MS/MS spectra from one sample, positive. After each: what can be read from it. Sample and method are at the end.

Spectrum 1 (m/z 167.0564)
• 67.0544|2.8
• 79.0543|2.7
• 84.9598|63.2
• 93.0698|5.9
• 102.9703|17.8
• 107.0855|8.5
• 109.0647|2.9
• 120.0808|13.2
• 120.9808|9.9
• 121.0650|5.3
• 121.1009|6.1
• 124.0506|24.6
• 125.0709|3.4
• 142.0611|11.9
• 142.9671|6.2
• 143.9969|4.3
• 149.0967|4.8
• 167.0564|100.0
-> C6H7N4O2+; most likely C6H6N4O2 as [M+H]+. No structure assigned. RT = 3 s

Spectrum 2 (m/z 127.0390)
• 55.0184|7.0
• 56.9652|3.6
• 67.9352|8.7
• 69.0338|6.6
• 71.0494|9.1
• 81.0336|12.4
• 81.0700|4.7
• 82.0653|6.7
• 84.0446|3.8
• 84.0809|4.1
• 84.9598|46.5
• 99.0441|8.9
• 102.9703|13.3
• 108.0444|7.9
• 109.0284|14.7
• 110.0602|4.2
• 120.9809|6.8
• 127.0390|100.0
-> The ion is C6H7O3+. A better scan would help confirm this. RT = 3 s

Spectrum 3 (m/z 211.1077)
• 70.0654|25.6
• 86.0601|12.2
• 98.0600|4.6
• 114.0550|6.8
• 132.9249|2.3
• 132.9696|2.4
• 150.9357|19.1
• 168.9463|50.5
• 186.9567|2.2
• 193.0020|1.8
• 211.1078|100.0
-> C10H15N2O3+; most likely C10H14N2O3 as [M+H]+. No structure assigned. RT = 5 s

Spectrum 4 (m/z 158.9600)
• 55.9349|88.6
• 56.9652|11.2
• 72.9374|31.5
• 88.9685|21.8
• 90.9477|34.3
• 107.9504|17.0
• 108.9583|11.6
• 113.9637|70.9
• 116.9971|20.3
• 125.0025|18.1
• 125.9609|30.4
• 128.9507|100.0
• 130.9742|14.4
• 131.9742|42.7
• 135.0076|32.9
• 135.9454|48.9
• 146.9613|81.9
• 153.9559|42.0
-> Reads as inorganic or metal-containing ion. RT = 3 s

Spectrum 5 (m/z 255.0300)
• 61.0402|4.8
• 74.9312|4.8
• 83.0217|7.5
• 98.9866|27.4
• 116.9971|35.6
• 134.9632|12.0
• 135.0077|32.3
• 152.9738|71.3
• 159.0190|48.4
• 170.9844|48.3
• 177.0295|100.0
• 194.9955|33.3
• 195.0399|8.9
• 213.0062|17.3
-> Reads as inorganic or metal-containing ion. A better scan would help confirm this. RT = 9 s

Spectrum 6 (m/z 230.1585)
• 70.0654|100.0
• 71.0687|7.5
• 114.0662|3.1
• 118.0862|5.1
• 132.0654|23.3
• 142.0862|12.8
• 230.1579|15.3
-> The ion is C11H21N2O3+. What was isolated is the M+1 isotope of that ion. RT = 18 s

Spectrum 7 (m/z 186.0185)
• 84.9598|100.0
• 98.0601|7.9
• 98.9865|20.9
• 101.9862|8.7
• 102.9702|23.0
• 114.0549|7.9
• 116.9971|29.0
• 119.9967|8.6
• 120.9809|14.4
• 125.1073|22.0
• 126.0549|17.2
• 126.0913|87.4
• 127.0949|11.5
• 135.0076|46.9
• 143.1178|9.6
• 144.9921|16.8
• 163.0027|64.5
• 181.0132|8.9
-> No confident formula. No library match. RT = 8 s

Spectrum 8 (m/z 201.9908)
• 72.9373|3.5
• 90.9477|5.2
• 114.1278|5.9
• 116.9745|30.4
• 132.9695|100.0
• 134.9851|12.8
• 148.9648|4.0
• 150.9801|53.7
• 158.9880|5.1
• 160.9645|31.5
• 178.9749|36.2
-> Reads as inorganic or metal-containing ion. RT = 10 s

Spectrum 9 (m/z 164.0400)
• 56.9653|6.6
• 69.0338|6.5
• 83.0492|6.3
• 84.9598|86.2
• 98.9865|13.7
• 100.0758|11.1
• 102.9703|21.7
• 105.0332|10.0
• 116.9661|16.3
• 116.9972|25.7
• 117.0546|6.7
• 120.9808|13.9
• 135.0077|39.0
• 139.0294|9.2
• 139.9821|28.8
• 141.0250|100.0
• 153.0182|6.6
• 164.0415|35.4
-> No confident formula. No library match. RT = 4 s

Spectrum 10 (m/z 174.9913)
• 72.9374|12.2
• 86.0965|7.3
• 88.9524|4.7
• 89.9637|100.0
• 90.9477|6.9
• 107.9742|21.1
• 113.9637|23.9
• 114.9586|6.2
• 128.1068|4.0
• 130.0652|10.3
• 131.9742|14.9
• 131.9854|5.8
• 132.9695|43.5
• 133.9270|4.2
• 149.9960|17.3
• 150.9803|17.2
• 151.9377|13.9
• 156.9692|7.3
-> Reads as inorganic or metal-containing ion. RT = 7 s

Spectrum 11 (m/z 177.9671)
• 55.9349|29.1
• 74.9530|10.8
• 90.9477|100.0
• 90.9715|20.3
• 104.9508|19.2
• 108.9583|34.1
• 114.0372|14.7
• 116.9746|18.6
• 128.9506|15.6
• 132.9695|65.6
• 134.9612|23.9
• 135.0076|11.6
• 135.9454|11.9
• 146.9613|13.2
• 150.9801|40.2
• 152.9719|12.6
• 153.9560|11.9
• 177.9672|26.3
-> Reads as inorganic or metal-containing ion. RT = 5 s

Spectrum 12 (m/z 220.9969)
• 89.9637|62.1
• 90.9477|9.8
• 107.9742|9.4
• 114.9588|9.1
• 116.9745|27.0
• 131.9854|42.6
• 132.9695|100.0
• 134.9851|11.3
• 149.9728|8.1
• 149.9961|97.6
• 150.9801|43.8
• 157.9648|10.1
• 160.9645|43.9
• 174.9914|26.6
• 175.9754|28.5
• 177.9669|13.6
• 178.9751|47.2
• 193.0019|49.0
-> Reads as inorganic or metal-containing ion. RT = 5 s

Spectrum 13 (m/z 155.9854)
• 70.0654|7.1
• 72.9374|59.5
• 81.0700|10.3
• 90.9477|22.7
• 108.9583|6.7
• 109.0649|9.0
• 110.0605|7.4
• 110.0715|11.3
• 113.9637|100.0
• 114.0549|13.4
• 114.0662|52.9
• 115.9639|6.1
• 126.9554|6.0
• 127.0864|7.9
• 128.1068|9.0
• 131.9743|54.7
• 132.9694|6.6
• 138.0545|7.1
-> Probably not a sample metabolite as such: iron adduct ion, FeC3H6N3O+. RT = 7 s

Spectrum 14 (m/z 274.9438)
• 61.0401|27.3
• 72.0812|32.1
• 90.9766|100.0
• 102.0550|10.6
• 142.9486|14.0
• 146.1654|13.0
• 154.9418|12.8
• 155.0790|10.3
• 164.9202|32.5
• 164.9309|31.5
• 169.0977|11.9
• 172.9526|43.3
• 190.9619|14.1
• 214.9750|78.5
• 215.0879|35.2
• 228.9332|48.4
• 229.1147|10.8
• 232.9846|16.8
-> Reads as inorganic or metal-containing ion. RT = 14 s

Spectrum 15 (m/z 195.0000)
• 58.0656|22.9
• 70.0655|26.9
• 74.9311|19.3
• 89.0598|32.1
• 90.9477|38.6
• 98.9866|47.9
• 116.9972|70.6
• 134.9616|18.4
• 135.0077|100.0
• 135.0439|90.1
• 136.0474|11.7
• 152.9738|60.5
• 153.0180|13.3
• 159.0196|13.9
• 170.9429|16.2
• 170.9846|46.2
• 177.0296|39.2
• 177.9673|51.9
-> Probably not a sample metabolite as such: calcium adduct ion, CaC4H11O4S+. RT = 5 s

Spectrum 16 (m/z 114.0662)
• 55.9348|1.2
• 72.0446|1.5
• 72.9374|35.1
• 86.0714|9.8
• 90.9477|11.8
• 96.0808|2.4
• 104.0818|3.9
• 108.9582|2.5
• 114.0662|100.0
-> The ion is C4H8N3O+. A better scan would help confirm this. RT = 2 s

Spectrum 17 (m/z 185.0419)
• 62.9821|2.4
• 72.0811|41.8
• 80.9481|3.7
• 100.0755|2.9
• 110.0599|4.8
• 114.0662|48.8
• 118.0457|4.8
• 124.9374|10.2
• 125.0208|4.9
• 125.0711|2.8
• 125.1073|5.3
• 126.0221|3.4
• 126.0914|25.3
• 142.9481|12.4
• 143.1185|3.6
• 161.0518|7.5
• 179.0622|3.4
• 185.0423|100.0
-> Tentative composition C6H10NaO5+. A better scan would help confirm this. RT = 18 s

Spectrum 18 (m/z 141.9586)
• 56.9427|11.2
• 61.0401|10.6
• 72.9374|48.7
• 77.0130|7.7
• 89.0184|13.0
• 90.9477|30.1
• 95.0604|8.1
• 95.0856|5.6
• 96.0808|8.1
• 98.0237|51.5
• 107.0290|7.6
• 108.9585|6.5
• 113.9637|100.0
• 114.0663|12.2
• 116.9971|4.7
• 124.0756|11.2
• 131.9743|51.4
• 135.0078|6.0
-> Probably not a sample metabolite as such: iron adduct ion, FeC3H4NO2+. RT = 5 s

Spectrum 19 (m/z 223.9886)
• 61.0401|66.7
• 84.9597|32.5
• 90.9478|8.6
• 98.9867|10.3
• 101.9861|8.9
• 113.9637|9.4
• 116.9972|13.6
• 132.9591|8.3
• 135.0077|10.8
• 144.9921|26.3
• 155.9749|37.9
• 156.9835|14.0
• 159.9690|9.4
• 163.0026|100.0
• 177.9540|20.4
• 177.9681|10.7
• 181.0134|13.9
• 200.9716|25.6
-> Reads as inorganic or metal-containing ion. A better scan would help confirm this. RT = 7 s

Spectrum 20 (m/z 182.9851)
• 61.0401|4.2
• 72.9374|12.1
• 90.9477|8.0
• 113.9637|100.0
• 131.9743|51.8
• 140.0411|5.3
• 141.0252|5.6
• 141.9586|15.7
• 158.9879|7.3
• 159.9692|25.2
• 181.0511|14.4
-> Reads as inorganic or metal-containing ion. RT = 4 s

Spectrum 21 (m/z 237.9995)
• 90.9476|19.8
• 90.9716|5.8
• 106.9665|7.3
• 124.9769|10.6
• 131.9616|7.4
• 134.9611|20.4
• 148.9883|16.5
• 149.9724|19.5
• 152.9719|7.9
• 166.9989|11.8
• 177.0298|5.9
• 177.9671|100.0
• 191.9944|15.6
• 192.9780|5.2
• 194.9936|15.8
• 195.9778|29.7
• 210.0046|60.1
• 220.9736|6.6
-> Reads as inorganic or metal-containing ion. RT = 9 s

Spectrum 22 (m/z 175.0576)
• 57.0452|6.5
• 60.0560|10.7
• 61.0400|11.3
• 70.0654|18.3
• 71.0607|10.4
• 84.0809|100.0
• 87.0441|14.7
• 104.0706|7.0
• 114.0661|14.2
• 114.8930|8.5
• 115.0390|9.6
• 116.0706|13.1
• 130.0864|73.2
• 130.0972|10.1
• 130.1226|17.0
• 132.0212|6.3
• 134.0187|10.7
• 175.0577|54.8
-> Fragments with one fitting formula: 114.0661 C4H8N3O+, 71.0607 C3H7N2+, 70.0654 C4H8N+, 57.0452 C2H5N2+. No confident formula. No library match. RT = 16 s

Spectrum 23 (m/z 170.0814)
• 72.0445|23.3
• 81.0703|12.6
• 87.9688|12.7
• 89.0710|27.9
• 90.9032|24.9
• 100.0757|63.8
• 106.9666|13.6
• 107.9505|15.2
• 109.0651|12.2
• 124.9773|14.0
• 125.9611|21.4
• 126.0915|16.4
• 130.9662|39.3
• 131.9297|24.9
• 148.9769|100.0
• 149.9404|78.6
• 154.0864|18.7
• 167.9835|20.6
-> Tentative composition C8H12NO3+. A better scan would help confirm this. Much of the strong signal is not assigned to this ion. RT = 9 s

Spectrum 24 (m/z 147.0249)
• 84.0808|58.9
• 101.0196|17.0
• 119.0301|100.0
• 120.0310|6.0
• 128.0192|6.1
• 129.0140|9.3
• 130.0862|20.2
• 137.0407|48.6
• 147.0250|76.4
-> Probably not a sample metabolite as such: magnesium adduct ion, MgC2H7N2O4+. RT = 13 s

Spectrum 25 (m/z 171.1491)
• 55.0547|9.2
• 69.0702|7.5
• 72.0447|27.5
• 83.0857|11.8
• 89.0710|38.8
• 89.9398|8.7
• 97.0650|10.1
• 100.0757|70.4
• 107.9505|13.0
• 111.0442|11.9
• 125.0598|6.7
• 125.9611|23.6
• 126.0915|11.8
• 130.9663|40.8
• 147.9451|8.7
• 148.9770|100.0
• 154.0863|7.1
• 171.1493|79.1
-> Tentative composition C9H19N2O+. RT = 4 s

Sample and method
Source: Homo sapiens
Mass spectrometer: Q Exactive
Preparation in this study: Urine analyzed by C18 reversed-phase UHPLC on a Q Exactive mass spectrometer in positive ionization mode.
Method: C18 RP-UHPLC positive mode, Q Exactive
Material: urine
Clinical group: healthy
Title: SEED Grants - - Urine
